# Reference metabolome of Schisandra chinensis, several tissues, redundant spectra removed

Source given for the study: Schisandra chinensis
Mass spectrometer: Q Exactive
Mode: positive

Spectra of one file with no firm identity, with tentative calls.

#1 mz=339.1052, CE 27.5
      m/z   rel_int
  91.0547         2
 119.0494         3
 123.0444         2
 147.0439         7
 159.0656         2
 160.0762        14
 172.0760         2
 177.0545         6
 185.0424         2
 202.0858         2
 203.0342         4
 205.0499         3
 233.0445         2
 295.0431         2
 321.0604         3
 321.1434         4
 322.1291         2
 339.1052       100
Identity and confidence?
Ion formula probably C14H20NaO8+. Confidence 0.70.

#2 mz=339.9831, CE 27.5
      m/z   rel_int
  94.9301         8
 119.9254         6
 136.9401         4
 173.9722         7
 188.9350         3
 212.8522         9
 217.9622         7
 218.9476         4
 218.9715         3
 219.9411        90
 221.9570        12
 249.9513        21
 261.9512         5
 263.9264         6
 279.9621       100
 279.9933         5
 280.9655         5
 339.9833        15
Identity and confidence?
Reads as inorganic or metal-containing ion. Confidence 0.80.

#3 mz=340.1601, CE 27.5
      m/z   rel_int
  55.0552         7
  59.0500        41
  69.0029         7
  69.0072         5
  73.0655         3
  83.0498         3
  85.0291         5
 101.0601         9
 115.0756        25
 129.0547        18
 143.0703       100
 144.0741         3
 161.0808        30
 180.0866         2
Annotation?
Ion C13H26NO9+, likely [M+NH4]+ of C13H22O9; structure open. Confidence 0.72.

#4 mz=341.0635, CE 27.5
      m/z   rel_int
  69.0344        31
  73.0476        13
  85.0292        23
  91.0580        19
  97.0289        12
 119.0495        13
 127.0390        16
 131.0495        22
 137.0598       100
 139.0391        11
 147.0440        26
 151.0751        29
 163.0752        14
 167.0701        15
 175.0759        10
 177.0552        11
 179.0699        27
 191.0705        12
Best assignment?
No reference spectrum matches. No confident formula. Low-mass fragments fit 139.0391 C7H7O3+, 127.0390 C6H7O3+, 97.0289 C5H5O2+.

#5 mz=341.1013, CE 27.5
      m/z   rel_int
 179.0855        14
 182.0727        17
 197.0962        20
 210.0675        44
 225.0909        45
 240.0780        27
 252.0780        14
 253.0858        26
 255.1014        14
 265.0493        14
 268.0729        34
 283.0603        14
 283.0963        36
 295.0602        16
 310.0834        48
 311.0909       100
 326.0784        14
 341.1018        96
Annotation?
Composition C19H17O6+; not identified further. Confidence 1.00.

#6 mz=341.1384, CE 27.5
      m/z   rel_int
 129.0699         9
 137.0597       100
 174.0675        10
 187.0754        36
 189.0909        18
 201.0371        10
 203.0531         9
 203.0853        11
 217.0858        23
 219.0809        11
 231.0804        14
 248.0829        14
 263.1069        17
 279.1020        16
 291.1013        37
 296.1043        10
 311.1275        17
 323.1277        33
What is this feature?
Likely pinoresinol, COc1cc(C2OCC3C(c4ccc(O)c(OC)c4)OCC23)ccc1O (C20H22O6, [M+H-H2O]+). Confidence 0.71.
Ranked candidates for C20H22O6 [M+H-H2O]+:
pinoresinol, COc1cc(C2OCC3C(c4ccc(O)c(OC)c4)OCC23)ccc1O, p=71%
COc1cc(C2c3cc(O)c(OC)cc3CC3C(O)OCC23)ccc1O, p=8%
COc1cc(C2c3cc(O)c(OC)cc3C(O)C3COCC23)ccc1O, p=7%
other, p=14%

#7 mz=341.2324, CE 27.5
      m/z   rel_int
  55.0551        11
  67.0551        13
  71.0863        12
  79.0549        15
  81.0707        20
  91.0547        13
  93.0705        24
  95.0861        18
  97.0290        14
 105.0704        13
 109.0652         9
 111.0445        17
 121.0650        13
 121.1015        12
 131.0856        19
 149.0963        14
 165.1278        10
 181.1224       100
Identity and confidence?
Ion C19H33O5+, likely [M+H]+ of C19H32O5; structure open. Confidence 0.81.

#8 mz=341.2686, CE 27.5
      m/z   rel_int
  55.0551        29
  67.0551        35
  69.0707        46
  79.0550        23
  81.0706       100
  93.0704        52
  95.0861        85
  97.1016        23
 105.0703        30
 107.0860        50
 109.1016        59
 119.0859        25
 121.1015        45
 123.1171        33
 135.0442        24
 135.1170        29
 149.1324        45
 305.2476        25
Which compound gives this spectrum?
Ion C20H37O4+, likely [M+H]+ of C20H36O4; structure open. Confidence 0.79.

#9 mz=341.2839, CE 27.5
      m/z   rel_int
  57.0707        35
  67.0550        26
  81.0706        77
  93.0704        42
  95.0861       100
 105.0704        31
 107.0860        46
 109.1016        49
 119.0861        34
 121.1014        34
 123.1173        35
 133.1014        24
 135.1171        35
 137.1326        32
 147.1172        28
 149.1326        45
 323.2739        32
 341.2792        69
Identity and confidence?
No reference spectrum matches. No confident formula. Precursor loses H2O to 323.2739. Low-mass fragments fit 109.1016 C8H13+, 107.0860 C8H11+, 95.0861 C7H11+.

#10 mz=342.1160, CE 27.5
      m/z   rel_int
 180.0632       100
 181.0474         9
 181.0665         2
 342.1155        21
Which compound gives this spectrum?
Ion formula probably C13H21NNaO8+. Confidence 0.57.

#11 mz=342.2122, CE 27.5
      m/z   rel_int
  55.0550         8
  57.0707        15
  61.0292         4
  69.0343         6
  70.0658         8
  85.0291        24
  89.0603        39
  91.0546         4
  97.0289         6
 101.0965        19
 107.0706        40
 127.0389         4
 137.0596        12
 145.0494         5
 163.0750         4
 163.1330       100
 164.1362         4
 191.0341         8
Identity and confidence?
Likely CCCCOCCOCCOC1OC(CO)C(O)C(O)C1O or a close isomer (C14H28O8, [M+NH4]+). Class: Organooxygen compounds. Confidence 0.72.
Ranked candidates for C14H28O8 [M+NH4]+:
CCCCOCCOCCOC1OC(CO)C(O)C(O)C1O, p=72%
other, p=28%

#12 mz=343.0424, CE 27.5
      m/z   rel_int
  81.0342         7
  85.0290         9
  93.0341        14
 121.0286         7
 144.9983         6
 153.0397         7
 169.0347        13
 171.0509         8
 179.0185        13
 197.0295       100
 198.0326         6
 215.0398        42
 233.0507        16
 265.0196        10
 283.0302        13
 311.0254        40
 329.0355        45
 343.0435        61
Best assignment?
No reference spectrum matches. No confident formula. Low-mass fragments fit 93.0341 C6H5O+, 85.0290 C4H5O2+.

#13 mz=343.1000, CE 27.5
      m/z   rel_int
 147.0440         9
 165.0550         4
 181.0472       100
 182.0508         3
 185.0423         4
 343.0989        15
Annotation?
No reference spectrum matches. Candidate ion formulas, none certain: C13H20NaO9+ 0.79. If right, neutral C13H20O9, [M+Na]+. Precursor loses C6H10O5 to 181.0472.

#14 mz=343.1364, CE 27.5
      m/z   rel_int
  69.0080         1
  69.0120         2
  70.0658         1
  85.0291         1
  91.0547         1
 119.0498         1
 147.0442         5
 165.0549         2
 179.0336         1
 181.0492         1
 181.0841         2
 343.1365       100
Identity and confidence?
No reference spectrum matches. No confident formula. Precursor loses C6H10O5 to 181.0841. Low-mass fragments fit 91.0547 C7H7+, 69.0080 C2HN2O+.

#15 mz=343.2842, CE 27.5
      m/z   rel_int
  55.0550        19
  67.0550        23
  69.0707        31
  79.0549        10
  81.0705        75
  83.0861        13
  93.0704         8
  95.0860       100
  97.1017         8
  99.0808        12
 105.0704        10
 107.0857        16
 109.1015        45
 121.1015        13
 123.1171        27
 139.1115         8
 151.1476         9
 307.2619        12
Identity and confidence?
Ion C20H39O4+, likely [M+H]+ of C20H38O4; structure open. Confidence 0.73.

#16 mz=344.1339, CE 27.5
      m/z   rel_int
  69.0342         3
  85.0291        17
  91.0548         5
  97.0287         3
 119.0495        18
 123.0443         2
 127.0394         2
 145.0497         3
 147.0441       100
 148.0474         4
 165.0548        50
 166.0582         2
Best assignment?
Tentatively Coumaroyl Hexoside, O=C(C=Cc1ccc(O)cc1)OC1OC(CO)C(O)C(O)C1O or a related isomer (C15H18O8, [M+NH4]+). Class: Cinnamic acids and derivatives. Confidence 0.55.
Ranked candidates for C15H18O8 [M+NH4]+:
Coumaroyl Hexoside, O=C(C=Cc1ccc(O)cc1)OC1OC(CO)C(O)C(O)C1O, p=55%
O=C(C=Cc1ccccc1O)OC1OC(CO)C(O)C(O)C1O, p=5%
O=C(C=Cc1ccc(O)cc1)OCC1OC(O)C(O)C(O)C1O, p=4%
O=C(O)C=Cc1ccc(OC2OC(CO)C(O)C(O)C2O)cc1, p=4%
other, p=32%

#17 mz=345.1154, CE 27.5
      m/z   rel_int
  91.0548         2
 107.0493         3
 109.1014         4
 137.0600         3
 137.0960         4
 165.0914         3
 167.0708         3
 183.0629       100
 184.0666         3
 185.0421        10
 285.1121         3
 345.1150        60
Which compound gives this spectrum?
Ion C13H22NaO9+, likely [M+Na]+ of C13H22O9; structure open. Confidence 0.72.

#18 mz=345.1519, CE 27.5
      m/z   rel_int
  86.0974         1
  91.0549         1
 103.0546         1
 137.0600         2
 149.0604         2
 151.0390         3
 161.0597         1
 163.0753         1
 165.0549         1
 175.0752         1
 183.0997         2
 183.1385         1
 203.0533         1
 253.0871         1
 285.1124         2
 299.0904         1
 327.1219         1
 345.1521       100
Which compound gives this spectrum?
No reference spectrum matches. No confident formula. Precursor loses C6H10O5 to 183.0997. Low-mass fragments fit 137.0600 C8H9O2+, 103.0546 C8H7+.

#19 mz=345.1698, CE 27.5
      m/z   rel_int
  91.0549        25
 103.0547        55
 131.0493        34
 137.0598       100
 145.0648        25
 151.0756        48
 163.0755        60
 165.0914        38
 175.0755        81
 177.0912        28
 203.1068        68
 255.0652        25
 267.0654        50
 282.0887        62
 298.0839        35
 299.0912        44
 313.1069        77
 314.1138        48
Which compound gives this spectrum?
Ion C20H25O5+, likely [M+H]+ of C20H24O5; structure open. Confidence 0.76.

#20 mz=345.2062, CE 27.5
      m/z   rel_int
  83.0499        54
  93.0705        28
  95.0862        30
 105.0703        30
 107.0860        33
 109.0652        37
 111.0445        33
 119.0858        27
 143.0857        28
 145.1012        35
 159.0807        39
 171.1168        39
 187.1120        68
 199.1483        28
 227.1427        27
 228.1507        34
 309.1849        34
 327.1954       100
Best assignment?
Ion C21H29O4+, likely [M+H]+ of C21H28O4; structure open. Confidence 0.73.

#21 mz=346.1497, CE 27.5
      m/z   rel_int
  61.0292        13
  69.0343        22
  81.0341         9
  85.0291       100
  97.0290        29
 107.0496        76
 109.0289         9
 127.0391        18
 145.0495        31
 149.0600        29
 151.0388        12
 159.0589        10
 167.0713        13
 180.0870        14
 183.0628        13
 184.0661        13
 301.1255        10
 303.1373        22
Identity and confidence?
Tentatively O=C(O)CCc1ccc(OC2OC(CO)C(O)C(O)C2O)cc1 or a related isomer (C15H20O8, [M+NH4]+). Class: Organooxygen compounds. Confidence 0.60.
Ranked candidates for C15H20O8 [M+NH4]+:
O=C(O)CCc1ccc(OC2OC(CO)C(O)C(O)C2O)cc1, p=60%
COC(=O)Cc1ccc(OC2OC(CO)C(O)C(O)C2O)cc1, p=4%
other, p=36%

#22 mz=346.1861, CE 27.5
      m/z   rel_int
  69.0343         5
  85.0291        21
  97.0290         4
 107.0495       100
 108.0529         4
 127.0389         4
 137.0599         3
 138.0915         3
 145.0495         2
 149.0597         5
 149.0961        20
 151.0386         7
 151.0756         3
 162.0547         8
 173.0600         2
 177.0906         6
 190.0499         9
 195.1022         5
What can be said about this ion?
Tentatively Rhododendrin, CC(CCc1ccc(O)cc1)OC1OC(CO)C(O)C(O)C1O or a related isomer (C16H24O7, [M+NH4]+). Class: Fatty Acyls. Confidence 0.66.
Ranked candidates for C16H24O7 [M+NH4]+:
Rhododendrin, CC(CCc1ccc(O)cc1)OC1OC(CO)C(O)C(O)C1O, p=66%
CC(O)CCc1ccc(OC2OC(CO)C(O)C(O)C2O)cc1, p=6%
other, p=28%

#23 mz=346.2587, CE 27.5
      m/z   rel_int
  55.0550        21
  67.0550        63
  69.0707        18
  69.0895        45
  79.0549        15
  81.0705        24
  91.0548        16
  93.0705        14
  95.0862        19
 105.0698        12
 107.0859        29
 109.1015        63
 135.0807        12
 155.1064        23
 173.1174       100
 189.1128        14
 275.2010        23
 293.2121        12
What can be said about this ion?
Ion C18H36NO5+, likely [M+NH4]+ of C18H32O5; structure open. Class: Fatty Acyls. Confidence 0.85.

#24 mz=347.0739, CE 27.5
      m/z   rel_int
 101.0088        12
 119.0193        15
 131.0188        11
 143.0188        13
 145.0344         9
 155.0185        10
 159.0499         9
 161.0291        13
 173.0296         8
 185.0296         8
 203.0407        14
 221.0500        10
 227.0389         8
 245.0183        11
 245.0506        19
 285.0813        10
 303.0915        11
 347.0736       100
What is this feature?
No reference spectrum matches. No confident formula.

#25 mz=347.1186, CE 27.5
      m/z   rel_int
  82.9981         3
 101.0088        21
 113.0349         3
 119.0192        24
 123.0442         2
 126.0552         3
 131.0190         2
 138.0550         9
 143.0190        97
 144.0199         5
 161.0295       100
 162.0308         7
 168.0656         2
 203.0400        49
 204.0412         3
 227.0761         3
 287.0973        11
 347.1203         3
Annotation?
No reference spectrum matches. No confident formula. Precursor loses C2H4O2 to 287.0973. Low-mass fragments fit 138.0550 C7H8NO2+.
